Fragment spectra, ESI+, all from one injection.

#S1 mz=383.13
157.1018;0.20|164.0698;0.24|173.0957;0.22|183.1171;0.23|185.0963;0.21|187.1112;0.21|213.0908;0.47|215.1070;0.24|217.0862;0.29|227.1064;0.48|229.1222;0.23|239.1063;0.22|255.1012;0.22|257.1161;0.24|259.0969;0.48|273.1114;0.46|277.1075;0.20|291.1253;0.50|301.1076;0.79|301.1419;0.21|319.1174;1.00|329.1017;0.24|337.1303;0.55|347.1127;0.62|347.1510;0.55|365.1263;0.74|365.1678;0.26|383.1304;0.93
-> Reads as calcium adduct ion (CaC18H28O4Cl+). Retention 236 s.

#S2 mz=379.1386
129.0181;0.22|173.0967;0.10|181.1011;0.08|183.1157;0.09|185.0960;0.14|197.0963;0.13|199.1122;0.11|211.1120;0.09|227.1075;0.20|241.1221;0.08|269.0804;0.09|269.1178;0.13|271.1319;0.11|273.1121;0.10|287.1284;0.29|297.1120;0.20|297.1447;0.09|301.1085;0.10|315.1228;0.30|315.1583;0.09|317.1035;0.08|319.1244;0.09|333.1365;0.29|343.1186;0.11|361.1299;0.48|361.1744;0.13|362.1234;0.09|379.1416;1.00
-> No confident match or formula. Retention 240 s.

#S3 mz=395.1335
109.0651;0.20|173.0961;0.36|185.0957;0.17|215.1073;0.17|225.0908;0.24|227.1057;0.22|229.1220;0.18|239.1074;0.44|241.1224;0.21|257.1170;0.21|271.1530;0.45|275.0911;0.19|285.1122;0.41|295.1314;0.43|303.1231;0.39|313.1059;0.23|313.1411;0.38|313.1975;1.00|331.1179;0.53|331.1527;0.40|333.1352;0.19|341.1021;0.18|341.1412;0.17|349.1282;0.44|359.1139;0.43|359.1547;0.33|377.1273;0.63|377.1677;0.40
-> Small ions: 109.0651 C7H9O+. Retention 249 s.

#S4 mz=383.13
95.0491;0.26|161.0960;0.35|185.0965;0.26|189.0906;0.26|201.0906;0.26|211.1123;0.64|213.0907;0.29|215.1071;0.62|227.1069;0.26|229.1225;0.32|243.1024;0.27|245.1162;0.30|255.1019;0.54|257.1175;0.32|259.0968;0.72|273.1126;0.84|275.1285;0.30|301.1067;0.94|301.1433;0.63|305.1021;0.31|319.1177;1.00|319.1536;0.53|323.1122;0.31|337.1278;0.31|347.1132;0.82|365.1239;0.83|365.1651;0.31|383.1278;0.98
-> Reads as calcium adduct ion (CaC18H28O4Cl+). Retention 251 s.

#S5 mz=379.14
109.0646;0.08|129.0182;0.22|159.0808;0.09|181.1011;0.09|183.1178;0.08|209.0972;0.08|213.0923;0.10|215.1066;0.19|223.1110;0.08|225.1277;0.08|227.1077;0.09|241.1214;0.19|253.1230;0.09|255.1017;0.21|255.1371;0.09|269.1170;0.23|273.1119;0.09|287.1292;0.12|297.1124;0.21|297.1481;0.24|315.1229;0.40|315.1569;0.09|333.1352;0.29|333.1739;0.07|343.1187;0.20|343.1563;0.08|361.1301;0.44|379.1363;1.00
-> Small ions: 109.0646 C7H9O+. Retention 252 s.

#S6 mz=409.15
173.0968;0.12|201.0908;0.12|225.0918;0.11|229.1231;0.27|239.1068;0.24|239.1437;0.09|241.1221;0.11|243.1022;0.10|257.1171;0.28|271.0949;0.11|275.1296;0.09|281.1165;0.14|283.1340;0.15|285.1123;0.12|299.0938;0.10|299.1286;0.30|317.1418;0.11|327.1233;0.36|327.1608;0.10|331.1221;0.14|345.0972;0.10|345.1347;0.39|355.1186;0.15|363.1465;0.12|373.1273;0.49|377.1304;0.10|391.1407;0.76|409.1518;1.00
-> No annotation. Retention 253 s.

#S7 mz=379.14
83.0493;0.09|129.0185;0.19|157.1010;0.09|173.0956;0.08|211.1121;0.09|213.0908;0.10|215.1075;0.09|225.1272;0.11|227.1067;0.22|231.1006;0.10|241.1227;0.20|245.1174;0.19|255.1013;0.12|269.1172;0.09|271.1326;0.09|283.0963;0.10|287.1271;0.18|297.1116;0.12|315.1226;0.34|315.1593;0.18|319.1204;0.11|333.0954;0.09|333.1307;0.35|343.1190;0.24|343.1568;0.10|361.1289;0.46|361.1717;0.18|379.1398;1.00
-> Small ions: 157.1010 C12H13+, 129.0185 C5H5O4+, 83.0493 C5H7O+. Retention 259 s.

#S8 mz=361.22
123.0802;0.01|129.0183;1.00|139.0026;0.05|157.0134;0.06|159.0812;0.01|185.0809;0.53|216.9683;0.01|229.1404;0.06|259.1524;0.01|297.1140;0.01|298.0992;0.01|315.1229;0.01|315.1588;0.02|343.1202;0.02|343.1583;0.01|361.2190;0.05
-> Small ions: 157.0134 C6H5O5+. Retention 259 s.

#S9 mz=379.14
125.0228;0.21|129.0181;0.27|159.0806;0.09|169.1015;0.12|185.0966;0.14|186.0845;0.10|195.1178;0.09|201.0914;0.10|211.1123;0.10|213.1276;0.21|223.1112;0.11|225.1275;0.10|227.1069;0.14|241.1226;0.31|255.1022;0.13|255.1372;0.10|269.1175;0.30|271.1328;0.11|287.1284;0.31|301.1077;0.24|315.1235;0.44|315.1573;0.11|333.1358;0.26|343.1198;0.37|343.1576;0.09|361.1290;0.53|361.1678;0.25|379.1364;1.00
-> Small ions: 169.1015 C13H13+. Retention 264 s.

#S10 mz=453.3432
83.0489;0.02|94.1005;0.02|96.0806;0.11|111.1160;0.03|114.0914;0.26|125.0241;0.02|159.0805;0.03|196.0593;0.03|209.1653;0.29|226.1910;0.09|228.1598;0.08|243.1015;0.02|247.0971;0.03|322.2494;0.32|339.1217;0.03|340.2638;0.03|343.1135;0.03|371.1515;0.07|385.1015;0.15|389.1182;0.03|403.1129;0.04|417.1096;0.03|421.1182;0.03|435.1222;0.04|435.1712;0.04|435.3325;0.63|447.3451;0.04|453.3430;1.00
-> Small ions: 114.0914 C6H12NO+, 96.0806 C6H10N+. Retention 268 s.

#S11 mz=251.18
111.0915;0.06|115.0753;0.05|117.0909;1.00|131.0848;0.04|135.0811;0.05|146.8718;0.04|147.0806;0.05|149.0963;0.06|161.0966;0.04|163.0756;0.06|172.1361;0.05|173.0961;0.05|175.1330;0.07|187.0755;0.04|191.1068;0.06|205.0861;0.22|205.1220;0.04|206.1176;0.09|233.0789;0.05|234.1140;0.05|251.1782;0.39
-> Small ions: 117.0909 C6H13O2+. Retention 270 s.

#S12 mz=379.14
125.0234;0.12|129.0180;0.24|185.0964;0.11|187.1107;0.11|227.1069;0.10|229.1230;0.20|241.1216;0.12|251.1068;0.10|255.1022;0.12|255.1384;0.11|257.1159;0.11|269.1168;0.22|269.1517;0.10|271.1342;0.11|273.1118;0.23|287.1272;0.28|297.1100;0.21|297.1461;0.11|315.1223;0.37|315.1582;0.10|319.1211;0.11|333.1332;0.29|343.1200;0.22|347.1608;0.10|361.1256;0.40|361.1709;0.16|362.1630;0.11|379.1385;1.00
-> Small ions: 125.0234 C6H5O3+. Retention 271 s.

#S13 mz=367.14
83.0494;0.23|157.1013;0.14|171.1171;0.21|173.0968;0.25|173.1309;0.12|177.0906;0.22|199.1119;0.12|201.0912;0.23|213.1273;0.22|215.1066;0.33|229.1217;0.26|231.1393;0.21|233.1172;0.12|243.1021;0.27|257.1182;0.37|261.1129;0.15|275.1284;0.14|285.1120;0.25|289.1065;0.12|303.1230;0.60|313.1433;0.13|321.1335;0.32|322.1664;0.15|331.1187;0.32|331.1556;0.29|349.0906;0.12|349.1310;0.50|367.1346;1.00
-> Small ions: 171.1171 C13H15+, 157.1013 C12H13+, 83.0494 C5H7O+. Retention 272 s.

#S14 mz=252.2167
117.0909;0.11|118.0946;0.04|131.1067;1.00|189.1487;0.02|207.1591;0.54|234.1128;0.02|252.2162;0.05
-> Unknown. Retention 278 s.

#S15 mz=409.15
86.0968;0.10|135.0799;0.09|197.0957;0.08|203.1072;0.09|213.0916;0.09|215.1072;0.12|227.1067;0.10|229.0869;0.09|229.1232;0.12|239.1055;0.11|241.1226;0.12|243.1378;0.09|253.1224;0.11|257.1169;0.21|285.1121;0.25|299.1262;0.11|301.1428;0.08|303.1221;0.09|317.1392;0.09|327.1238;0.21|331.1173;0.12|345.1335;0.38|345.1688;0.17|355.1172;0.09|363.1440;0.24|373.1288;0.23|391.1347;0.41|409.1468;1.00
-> Small ions: 86.0968 C5H12N+. Often a marker: 86.0968 (leucine or isoleucine immonium); isomers are possible. Retention 279 s.

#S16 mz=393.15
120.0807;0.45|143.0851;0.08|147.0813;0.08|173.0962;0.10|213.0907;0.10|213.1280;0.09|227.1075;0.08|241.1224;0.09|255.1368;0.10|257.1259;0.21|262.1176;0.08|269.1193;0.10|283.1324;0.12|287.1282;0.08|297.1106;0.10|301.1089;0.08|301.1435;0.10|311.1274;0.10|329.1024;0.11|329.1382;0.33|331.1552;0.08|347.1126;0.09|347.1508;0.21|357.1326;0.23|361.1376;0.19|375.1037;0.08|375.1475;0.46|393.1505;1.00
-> Small ions: 143.0851 C11H11+, 120.0807 C8H10N+. Often a marker: 120.0807 (phenylalanine immonium); isomers are possible. Retention 279 s.

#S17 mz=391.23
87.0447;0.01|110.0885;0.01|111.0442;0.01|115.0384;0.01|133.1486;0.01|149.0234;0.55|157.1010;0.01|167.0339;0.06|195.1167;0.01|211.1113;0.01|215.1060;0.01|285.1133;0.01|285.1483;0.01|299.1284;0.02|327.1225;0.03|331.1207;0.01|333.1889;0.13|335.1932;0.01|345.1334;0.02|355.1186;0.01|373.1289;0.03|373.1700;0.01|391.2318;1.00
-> Unknown. Retention 281 s.

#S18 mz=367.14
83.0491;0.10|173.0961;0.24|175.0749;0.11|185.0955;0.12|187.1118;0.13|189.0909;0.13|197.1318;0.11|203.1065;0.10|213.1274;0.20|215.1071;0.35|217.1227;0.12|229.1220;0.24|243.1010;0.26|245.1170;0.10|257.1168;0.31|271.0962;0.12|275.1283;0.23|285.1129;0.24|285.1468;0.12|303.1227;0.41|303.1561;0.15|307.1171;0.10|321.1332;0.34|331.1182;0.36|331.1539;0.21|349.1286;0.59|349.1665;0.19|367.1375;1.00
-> Small ions: 83.0491 C5H7O+. Retention 281 s.

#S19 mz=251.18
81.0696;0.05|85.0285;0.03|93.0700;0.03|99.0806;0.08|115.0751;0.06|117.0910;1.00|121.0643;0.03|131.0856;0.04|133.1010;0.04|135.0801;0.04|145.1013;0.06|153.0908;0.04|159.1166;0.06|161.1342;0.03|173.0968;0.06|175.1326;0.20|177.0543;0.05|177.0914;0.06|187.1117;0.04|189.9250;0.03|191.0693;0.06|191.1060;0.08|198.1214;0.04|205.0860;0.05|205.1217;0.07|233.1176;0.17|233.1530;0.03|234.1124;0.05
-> Small ions: 159.1166 C12H15+, 145.1013 C11H13+, 117.0910 C6H13O2+. Retention 283 s.

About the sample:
Source given for the study: environmental samples
Instrument: Q Exactive
Preparation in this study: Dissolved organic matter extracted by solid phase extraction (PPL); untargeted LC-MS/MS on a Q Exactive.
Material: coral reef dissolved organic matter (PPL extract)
Extract: solid phase extraction PPL
Setting: coral reef incubation experiment
Project: Coral reef DOM - REACTOME Hawaii 2017
MassIVE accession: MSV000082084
